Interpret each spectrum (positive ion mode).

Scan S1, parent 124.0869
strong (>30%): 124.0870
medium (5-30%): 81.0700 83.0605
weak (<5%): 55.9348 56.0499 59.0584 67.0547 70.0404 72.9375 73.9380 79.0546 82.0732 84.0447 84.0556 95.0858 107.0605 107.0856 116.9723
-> Ion formula C6H10N3+; adduct and structure open. tR 157 s.

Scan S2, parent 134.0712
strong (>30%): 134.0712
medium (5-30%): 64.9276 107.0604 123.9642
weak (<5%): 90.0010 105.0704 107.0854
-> Best ion formula, uncertain: C7H8N3+. The call may need more than this one scan. tR 160 s.

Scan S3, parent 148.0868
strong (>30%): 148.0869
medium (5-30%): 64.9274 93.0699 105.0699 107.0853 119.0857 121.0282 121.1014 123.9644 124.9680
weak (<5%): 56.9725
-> Best ion formula, uncertain: C8H10N3+. The call may need more than this one scan. tR 160 s.

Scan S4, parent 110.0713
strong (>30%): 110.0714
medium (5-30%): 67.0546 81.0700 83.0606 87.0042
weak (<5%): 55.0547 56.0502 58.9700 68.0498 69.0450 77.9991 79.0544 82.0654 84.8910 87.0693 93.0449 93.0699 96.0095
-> Ion C5H8N3+, likely [M+H]+ of C5H7N3; structure open. tR 164 s.

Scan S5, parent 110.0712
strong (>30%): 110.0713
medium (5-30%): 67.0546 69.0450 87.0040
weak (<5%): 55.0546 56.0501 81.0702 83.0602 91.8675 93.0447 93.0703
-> Ion formula C5H8N3+; adduct and structure open. tR 196 s.

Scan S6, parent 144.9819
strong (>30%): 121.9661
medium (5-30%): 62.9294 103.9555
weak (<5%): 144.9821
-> Reads as inorganic or metal-containing ion. tR 266 s.

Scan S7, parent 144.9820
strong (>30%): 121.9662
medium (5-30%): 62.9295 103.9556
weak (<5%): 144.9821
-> Reads as inorganic or metal-containing ion. tR 327 s.

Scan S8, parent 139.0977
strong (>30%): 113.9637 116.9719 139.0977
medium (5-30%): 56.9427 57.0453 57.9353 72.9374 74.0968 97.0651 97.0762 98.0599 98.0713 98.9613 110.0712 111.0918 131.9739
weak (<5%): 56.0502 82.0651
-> Best ion formula, uncertain: C6H11N4+. tR 346 s.

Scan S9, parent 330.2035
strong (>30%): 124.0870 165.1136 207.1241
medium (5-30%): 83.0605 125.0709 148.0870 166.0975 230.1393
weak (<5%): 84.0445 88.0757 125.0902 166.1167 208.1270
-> Best ion formula, uncertain: C16H24N7O+. Another ion of the same compound would help confirm this. tR 354 s.
Peaks:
  230.1393 = C12H16N5+
  207.1241 = C10H15N4O+
  166.0975 = C8H12N3O+
  165.1136 = C8H13N4+
  148.0870 = C8H10N3+
  125.0709 = C6H9N2O+
  124.0870 = C6H10N3+
  83.0605 = C4H7N2+

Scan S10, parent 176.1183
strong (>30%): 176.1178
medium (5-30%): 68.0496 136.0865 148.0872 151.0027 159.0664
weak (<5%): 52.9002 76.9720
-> Ion C10H14N3+, likely [M+H]+ of C10H13N3; structure open. tR 354 s.
Possible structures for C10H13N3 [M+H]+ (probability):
  4-methyl-2-(3-methyl-4,5-dihydro-1H-pyrazol-1-yl)pyridine, CC1=NN(c2cc(C)ccn2)CC1 (12%)
  CC12CCC(C1)c1cnc(N)nc12 (5%)
  other (83%)
Peaks:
  176.1178 = C10H14N3+ precursor
  148.0872 = C8H10N3+ (C2H4 lost)
  136.0865 = C7H10N3+ (C3H4 lost)
  68.0496 = C4H6N+

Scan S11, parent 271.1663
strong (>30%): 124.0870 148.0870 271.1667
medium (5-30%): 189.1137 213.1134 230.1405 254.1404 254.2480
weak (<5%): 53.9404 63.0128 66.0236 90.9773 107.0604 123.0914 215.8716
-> Best ion formula, uncertain: C14H19N6+. tR 355 s.
Peaks:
  271.1667 = C14H19N6+ precursor
  254.1404 = C14H16N5+ (NH3 lost)
  230.1405 = C12H16N5+ (C2H3N lost)
  213.1134 = C12H13N4+ (C2H6N2 lost)
  189.1137 = C10H13N4+ (C4H6N2 lost)
  148.0870 = C8H10N3+
  124.0870 = C6H10N3+
  123.0914 = C7H11N2+
  107.0604 = C6H7N2+

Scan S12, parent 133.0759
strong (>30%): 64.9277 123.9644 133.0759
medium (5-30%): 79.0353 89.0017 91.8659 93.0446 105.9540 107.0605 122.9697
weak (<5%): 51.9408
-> Unknown. tR 355 s.

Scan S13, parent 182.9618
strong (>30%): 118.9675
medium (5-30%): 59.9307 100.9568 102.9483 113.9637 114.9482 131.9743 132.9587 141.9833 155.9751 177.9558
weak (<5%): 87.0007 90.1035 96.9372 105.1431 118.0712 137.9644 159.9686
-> Reads as inorganic or metal-containing ion. tR 359 s.

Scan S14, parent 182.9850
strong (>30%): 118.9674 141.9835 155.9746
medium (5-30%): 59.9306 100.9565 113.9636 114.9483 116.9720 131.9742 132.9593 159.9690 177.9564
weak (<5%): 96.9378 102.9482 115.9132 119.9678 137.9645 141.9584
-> Reads as inorganic or metal-containing ion. tR 359 s.

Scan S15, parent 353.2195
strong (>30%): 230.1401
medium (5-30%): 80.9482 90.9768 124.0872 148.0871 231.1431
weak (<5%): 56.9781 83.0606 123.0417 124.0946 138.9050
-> Unknown. tR 362 s.

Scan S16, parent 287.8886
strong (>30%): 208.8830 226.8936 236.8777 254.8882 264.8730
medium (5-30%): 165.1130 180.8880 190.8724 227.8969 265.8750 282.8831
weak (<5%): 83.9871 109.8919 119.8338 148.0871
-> Reads as inorganic or metal-containing ion. tR 370 s.

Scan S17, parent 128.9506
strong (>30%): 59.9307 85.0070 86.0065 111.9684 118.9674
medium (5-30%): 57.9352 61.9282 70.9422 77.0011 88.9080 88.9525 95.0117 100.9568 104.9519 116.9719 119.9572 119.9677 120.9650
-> Reads as inorganic or metal-containing ion. tR 372 s.

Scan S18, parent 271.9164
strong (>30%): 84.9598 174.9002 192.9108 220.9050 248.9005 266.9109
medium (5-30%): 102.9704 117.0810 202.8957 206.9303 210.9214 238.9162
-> Reads as inorganic or metal-containing ion. tR 374 s.

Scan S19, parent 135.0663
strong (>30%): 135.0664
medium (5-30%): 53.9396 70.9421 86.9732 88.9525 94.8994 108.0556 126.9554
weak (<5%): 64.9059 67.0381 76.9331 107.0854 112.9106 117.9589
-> Reads as inorganic or metal-containing ion. tR 375 s.

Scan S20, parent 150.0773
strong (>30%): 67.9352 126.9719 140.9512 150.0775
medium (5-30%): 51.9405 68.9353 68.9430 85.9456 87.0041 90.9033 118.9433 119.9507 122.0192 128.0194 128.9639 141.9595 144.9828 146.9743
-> Reads as inorganic or metal-containing ion. tR 376 s.

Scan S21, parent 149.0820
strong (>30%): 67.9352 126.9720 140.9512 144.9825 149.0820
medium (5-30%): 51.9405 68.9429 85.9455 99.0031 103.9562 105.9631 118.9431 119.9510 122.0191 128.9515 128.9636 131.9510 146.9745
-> Reads as inorganic or metal-containing ion. tR 381 s.

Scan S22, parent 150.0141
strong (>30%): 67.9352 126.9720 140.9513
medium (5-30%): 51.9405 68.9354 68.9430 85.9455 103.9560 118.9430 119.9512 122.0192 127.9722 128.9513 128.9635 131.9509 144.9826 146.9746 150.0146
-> Reads as inorganic or metal-containing ion. tR 384 s.

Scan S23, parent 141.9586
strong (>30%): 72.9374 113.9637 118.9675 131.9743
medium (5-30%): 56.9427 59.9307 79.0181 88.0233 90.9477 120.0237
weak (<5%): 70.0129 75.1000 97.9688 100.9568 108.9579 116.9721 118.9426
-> Reads as inorganic or metal-containing ion. tR 386 s.

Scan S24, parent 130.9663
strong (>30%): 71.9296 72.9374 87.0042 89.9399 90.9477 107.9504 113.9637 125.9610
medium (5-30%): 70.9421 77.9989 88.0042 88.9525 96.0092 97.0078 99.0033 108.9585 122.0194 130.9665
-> Probably not a sample metabolite as such: iron adduct ion, FeC2H5NO2+. tR 402 s.

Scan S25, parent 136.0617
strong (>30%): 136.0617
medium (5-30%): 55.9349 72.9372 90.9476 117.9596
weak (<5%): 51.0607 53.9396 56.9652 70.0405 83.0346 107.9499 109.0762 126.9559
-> Reads as inorganic or metal-containing ion. tR 405 s.

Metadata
Acquired on: Q Exactive
Method: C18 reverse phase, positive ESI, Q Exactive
Run type: blank
Dataset: SD Zoo - Rhino fecal samples 2019
